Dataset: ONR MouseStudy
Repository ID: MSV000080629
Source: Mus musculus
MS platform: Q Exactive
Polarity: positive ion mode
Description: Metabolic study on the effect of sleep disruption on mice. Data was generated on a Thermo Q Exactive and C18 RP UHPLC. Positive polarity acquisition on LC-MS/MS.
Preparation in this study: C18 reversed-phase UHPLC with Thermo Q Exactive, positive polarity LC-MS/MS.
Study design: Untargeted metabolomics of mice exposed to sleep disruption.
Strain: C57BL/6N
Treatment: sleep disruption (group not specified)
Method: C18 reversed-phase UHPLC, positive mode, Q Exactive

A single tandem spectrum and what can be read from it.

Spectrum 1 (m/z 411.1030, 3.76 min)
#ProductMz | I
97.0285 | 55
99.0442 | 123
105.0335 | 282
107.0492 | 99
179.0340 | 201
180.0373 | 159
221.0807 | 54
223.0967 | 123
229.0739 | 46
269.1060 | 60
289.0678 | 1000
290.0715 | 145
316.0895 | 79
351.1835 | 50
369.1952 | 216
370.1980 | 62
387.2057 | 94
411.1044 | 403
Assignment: Tentative composition C20H20NaO8+. (p = 0.83).
Assigned peaks: 97.0285: C5H5O2+; 99.0442: C5H7O2+; 105.0335: C7H5O+; 107.0492: C7H7O+; 179.0340: C9H7O4+; 221.0807: C12H13O4+ (loss of C8H7NaO4); 223.0967: C12H15O4+ (loss of C8H5NaO4); 289.0678: C13H14NaO6+ (loss of C7H6O2); 411.1044: C20H20NaO8+ precursor
